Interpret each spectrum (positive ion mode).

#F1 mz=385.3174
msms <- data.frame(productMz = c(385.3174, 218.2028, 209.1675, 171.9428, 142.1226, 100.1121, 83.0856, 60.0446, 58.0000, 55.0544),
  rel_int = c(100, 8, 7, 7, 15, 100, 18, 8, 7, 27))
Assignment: Formula candidates: C20H41N4O3+ (79% of fragment height). Top candidate: [M+H]+ of C20H40N4O3. Assuming C20H41N4O3+: peaks explained: 142.1226 C8H16NO+, 100.1121 C6H14N+, 83.0856 C6H11+, 60.0446 C2H6NO+, 55.0544 C4H7+.

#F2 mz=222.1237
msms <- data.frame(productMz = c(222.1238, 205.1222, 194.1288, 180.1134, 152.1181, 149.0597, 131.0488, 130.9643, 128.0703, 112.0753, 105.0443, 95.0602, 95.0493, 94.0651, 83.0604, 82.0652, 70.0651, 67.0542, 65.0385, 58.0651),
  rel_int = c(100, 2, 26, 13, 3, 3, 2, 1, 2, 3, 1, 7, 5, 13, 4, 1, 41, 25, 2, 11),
  label = c("C11H16N3O2+ precursor", NA, "C10H16N3O+ (loss of CO)", "C9H14N3O+ (loss of C2H2O)", "C8H14N3+ (loss of C3H2O2)", "C9H9O2+ (loss of C2H7N3)", "C9H7O+ (loss of C2H9N3O)", NA, "C6H10NO2+ (loss of C5H6N2)", "C6H10NO+", NA, "C5H7N2+", "C6H7O+", "C6H8N+", "C4H7N2+", NA, "C4H8N+", "C5H7+", NA, "C3H8N+"))
Assignment: Likely formula C11H15N3O2 ([M+H]+, ion C11H16N3O2+). Estimated probability 0.84.

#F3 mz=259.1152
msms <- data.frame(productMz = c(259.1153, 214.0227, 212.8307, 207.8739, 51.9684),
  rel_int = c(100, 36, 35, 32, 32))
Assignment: Ion formula C10H20NaO6+; adduct and structure open. This ion alone may not settle the call. Much of the strong signal is not assigned to this ion.

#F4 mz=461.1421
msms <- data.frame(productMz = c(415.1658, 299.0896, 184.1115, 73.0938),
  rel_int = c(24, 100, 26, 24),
  label = c(NA, "C15H16NaO5+", NA, NA))
Assignment: Best ion formula, uncertain: C21H26NaO10+. Estimated probability 0.50.

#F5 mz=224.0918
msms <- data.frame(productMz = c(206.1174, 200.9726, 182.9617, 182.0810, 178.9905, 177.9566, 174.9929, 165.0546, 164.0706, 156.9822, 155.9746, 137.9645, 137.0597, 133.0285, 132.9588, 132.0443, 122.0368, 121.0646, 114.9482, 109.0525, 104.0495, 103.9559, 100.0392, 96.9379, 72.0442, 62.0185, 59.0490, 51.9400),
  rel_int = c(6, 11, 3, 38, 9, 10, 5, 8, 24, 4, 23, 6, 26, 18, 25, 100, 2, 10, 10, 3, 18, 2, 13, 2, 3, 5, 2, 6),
  label = c(NA, NA, NA, "C9H12NO3+ (loss of C2H2O)", NA, NA, NA, "C9H9O3+ (loss of C2H5NO)", "C9H10NO2+ (loss of C2H4O2)", NA, NA, NA, "C8H9O2+ (loss of C3H5NO2)", "C8H5O2+ (loss of C3H9NO2)", NA, "C8H6NO+ (loss of C3H8O3)", NA, "C8H9O+", NA, NA, "C7H6N+", NA, "C4H6NO2+", NA, NA, NA, NA, NA))
Assignment: Likely formula C11H13NO4 ([M+H]+, ion C11H14NO4+). Estimated probability 0.77.

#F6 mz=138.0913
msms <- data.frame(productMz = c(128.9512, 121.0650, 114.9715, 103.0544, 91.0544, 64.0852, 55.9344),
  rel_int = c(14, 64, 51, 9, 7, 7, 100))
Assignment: Ion formula C8H12NO+; adduct and structure open. Much of the strong signal is not assigned to this ion.

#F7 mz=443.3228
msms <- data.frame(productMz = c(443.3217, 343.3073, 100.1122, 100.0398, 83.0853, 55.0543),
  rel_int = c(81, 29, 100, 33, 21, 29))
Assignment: Low-mass fragments fit 100.1122 C6H14N+, 83.0853 C6H11+, 55.0543 C4H7+.

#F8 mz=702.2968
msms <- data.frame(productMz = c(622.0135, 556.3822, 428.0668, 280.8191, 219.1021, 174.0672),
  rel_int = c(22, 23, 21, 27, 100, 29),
  label = c(NA, NA, "C13H18NO15+", NA, "C13H15O3+", "C11H10O2+•"))
Assignment: Best ion formula, uncertain: C32H48NO16+. Estimated probability 0.72.

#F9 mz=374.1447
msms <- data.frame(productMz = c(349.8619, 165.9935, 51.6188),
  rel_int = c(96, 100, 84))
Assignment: Best ion formula, uncertain: C16H24NO9+. This ion alone may not settle the call. Much of the strong signal is not assigned to this ion.

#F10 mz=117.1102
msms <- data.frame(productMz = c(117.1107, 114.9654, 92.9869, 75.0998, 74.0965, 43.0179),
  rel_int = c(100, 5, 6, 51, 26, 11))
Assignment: Ion formula C6H14NO+; adduct and structure open. The selected precursor is its M+1 isotope peak.

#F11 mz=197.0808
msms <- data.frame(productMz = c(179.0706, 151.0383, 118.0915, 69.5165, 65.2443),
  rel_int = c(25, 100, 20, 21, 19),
  label = c("C10H11O3+ (loss of H2O)", "C8H7O3+ (loss of C2H6O)", NA, NA, NA))
Assignment: Likely formula C10H12O4 ([M+H]+, ion C10H13O4+). Estimated probability 0.90.

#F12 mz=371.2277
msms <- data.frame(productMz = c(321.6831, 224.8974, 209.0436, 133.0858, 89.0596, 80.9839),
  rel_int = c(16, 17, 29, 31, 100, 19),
  label = c(NA, NA, NA, "C6H13O3+", "C4H9O2+", NA))
Assignment: Best ion formula, uncertain: C16H35O9+. Estimated probability 0.72.

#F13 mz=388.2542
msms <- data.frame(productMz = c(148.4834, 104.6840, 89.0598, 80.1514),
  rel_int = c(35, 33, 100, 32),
  label = c(NA, NA, "C4H9O2+", NA))
Assignment: Best ion formula, uncertain: C16H38NO9+. This ion alone may not settle the call. Estimated probability 0.70.

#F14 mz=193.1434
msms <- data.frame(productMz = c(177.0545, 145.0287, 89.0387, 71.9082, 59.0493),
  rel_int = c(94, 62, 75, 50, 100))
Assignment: Likely formula C9H20O4 ([M+H]+, ion C9H21O4+). Much of the strong signal is not assigned to this ion.

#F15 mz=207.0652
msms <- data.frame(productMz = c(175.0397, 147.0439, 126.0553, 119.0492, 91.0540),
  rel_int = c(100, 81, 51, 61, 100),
  label = c("C10H7O3+ (loss of CH4O)", "C9H7O2+ (loss of C2H4O2)", NA, "C8H7O+ (loss of C3H4O3)", "C7H7+"))
Assignment: Tentatively Sinapic acid, COc1cc(C=CC(=O)O)cc(OC)c1O (C11H12O5, [M+H-H2O]+). Estimated probability 0.64.
Possible structures for C11H12O5 [M+H-H2O]+ (probability): Sinapic acid, COc1cc(C=CC(=O)O)cc(OC)c1O 64% | none of these 36%
